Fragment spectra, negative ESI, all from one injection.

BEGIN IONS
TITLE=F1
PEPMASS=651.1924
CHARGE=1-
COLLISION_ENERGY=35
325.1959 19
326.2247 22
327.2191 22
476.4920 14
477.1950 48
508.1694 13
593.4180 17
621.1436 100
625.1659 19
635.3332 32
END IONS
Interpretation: Best ion formula, uncertain: C30H35O16-. Elutes at 2564 s.

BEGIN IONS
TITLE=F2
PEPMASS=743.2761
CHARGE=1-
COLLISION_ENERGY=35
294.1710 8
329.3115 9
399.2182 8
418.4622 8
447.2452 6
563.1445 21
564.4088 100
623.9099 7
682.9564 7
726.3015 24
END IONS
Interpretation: Best ion formula, uncertain: C34H47O18-. This scan alone may not settle the call. Some main peaks are unassigned, so the spectrum may be mixed. Elutes at 2566 s.

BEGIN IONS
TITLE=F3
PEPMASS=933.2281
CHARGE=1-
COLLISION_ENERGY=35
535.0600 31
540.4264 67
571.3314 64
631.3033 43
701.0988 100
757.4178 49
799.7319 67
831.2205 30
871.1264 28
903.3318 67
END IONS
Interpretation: Best ion formula, uncertain: C42H45O24-. This scan alone may not settle the call. Some main peaks are unassigned, so the spectrum may be mixed. Elutes at 2568 s.

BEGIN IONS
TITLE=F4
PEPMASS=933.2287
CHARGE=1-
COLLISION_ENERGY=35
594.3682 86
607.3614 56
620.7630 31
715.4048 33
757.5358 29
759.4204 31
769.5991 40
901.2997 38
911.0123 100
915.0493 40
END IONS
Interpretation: Best ion formula, uncertain: C42H45O24-. This scan alone may not settle the call. Some main peaks are unassigned, so the spectrum may be mixed. Elutes at 2571 s.

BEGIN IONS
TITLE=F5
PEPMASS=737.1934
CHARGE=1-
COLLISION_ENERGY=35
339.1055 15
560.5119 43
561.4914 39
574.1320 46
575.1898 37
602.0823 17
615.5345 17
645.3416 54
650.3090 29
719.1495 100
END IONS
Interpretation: Best ion formula, uncertain: C33H37O19-. Some main peaks are unassigned, so the spectrum may be mixed. Elutes at 2572 s.

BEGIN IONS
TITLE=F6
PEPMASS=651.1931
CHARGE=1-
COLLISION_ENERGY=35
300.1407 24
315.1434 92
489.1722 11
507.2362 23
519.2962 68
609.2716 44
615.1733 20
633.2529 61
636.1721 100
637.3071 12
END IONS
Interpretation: Best ion formula, uncertain: C30H35O16-. Elutes at 2577 s.

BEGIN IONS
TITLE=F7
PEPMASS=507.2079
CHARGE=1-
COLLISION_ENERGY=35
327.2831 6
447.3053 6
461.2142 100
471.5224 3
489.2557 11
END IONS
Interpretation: Best ion formula, uncertain: C22H35O13-. This scan alone may not settle the call. Some main peaks are unassigned, so the spectrum may be mixed. Elutes at 2583 s.

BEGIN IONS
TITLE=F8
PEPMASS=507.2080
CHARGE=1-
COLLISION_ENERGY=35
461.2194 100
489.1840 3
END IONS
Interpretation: Composition C22H35O13-; not identified further. This scan alone may not settle the call. Some main peaks are unassigned, so the spectrum may be mixed. Elutes at 2586 s.

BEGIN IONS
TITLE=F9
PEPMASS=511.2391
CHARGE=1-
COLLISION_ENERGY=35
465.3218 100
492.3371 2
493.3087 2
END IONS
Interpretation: Best ion formula, uncertain: C22H39O13-. This ion alone may not settle the call. Some main peaks are unassigned, so the spectrum may be mixed. Elutes at 2589 s.

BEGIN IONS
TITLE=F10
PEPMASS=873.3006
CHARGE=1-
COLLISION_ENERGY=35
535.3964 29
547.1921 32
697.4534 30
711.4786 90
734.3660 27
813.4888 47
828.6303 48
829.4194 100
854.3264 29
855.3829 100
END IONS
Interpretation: Best ion formula, uncertain: C39H53O22-. This scan alone may not settle the call. Some main peaks are unassigned, so the spectrum may be mixed. Elutes at 2589 s.

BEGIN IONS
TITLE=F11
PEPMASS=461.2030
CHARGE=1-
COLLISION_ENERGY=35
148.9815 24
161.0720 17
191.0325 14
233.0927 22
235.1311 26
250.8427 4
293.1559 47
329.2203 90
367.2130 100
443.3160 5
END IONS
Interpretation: Composition C21H33O11-; not identified further. This ion alone may not settle the call. Some main peaks are unassigned, so the spectrum may be mixed. Elutes at 2590 s.

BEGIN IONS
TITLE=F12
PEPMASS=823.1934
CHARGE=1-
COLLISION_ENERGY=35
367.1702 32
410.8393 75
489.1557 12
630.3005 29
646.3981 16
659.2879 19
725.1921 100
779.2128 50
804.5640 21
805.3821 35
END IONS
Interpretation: Best ion formula, uncertain: C36H39O22-. Some main peaks are unassigned, so the spectrum may be mixed. Elutes at 2590 s.

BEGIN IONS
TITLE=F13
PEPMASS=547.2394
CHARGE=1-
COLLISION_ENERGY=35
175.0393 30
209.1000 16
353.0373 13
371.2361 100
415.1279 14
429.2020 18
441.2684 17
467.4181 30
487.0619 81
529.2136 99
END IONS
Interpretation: Best ion formula, uncertain: C25H39O13-. This scan alone may not settle the call. Some main peaks are unassigned, so the spectrum may be mixed. Elutes at 2592 s.

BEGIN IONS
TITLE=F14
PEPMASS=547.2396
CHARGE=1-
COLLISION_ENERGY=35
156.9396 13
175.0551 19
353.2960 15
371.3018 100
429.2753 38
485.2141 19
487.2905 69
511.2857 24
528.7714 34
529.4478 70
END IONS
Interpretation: Best ion formula, uncertain: C25H39O13-. This scan alone may not settle the call. Some main peaks are unassigned, so the spectrum may be mixed. Elutes at 2596 s.

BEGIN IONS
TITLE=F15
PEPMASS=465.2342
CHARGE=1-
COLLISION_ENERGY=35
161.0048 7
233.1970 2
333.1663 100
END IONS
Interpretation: Best ion formula, uncertain: C21H37O11-. This scan alone may not settle the call. Some main peaks are unassigned, so the spectrum may be mixed. Elutes at 2596 s.

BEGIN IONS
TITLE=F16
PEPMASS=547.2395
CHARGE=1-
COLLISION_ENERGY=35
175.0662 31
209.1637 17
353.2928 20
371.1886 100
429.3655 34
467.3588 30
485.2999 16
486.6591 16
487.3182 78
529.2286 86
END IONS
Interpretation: Best ion formula, uncertain: C25H39O13-. This scan alone may not settle the call. Some main peaks are unassigned, so the spectrum may be mixed. Elutes at 2599 s.

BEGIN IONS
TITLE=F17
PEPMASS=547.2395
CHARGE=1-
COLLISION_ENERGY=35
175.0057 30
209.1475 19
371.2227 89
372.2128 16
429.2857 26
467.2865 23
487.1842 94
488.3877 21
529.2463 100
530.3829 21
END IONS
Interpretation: Best ion formula, uncertain: C25H39O13-. This scan alone may not settle the call. Some main peaks are unassigned, so the spectrum may be mixed. Elutes at 2600 s.

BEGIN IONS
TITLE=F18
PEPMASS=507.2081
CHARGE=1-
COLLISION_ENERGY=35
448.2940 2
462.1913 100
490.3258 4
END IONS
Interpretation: Best ion formula, uncertain: C22H35O13-. This scan alone may not settle the call. Some main peaks are unassigned, so the spectrum may be mixed. Elutes at 2600 s.

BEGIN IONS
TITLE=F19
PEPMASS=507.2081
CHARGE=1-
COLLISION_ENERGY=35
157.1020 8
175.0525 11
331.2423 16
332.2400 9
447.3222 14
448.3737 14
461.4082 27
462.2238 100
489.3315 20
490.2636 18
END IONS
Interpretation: Best ion formula, uncertain: C22H35O13-. This scan alone may not settle the call. Some main peaks are unassigned, so the spectrum may be mixed. Elutes at 2605 s.

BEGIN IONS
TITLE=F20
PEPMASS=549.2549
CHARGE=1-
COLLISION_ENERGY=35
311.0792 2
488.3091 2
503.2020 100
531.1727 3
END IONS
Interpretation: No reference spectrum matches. Formula candidates: C33H36F3N2S- (67% of fragment height). Elutes at 2610 s.

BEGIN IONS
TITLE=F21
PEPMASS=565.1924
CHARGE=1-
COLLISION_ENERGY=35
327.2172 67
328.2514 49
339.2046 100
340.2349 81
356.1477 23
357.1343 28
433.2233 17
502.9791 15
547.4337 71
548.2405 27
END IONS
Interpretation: Best ion formula, uncertain: C27H33O13-. Some main peaks are unassigned, so the spectrum may be mixed. Elutes at 2610 s.

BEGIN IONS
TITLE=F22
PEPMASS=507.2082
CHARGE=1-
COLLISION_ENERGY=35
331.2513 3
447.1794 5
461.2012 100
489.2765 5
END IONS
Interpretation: Best ion formula, uncertain: C22H35O13-. This scan alone may not settle the call. Estimated probability 0.87. Elutes at 2612 s.
Peak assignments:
- 461.2012 = C21H33O11- (loss of CH2O2)

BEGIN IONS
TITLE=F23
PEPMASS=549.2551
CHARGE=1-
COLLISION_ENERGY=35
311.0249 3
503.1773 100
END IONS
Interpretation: Best ion formula, uncertain: C25H41O13-. Some main peaks are unassigned, so the spectrum may be mixed. Elutes at 2615 s.

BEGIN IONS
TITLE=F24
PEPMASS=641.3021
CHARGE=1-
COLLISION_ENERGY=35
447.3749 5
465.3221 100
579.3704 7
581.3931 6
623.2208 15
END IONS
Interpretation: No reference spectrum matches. Formula candidates: C28H49O16- (44% of fragment height). Elutes at 2622 s.

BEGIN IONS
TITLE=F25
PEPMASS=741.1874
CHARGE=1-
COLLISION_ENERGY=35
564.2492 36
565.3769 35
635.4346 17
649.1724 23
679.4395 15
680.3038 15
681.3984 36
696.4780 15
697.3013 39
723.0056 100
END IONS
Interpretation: Best ion formula, uncertain: C32H37O20-. Some main peaks are unassigned, so the spectrum may be mixed. Elutes at 2638 s.

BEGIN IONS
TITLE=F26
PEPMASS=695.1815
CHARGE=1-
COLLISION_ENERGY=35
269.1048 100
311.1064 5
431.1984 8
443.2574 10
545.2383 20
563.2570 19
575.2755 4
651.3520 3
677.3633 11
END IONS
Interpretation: Best ion formula, uncertain: C31H35O18-. This ion alone may not settle the call. Elutes at 2639 s.

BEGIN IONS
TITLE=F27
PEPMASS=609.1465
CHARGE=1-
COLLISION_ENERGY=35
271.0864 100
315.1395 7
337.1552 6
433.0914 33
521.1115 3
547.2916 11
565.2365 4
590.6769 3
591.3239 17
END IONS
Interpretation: Composition C27H29O16-; not identified further. Some main peaks are unassigned, so the spectrum may be mixed. Elutes at 2643 s.

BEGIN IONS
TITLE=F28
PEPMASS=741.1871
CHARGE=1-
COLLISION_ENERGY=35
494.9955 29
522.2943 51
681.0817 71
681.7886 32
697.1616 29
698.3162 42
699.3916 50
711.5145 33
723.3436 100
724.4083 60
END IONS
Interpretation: Best ion formula, uncertain: C32H37O20-. This scan alone may not settle the call. Some main peaks are unassigned, so the spectrum may be mixed. Elutes at 2643 s.

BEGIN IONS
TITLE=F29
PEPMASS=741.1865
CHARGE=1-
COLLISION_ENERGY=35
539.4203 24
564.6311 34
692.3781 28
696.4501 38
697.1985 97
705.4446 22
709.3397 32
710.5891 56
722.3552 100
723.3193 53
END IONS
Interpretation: Best ion formula, uncertain: C32H37O20-. This scan alone may not settle the call. Some main peaks are unassigned, so the spectrum may be mixed. Elutes at 2646 s.

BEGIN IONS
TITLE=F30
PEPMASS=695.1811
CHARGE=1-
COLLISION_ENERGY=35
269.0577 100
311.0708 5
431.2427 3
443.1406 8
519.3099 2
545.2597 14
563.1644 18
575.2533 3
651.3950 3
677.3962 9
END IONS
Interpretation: Best ion formula, uncertain: C31H35O18-. This ion alone may not settle the call. Some main peaks are unassigned, so the spectrum may be mixed. Elutes at 2647 s.

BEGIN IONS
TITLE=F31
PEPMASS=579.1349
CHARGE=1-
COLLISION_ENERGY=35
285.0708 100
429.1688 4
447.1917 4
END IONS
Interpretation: Best ion formula, uncertain: C26H27O15-. Estimated probability 0.85. Elutes at 2668 s.

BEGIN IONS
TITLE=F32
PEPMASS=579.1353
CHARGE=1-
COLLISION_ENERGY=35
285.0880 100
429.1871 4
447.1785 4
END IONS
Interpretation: Best ion formula, uncertain: C26H27O15-. This scan alone may not settle the call. Some main peaks are unassigned, so the spectrum may be mixed. Elutes at 2672 s.

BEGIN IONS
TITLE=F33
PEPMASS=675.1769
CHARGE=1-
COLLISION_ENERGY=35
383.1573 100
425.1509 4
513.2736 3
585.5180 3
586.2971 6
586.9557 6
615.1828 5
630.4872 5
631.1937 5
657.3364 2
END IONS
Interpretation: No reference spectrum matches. Formula candidates: C22H36N4O18P- (59% of fragment height). Elutes at 2693 s.

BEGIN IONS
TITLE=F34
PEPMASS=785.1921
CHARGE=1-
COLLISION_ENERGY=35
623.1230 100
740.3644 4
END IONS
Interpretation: Best ion formula, uncertain: C37H37O19-. This scan alone may not settle the call. Estimated probability 0.87. Elutes at 2697 s.
Peak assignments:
- 623.1230 = C27H27O17- (loss of C10H10O2)

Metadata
Listed for the study as a whole: Petroselinum crispum, blank sample
Acquired on: LTQ-FT (Thermo Fisher Scientific)
Sample metadata: tissue: shoot; cultivar: Paramount; treatment: greenhouse grown; organism: Petroselinum crispum
Dataset: LC-MS analysis of parsley
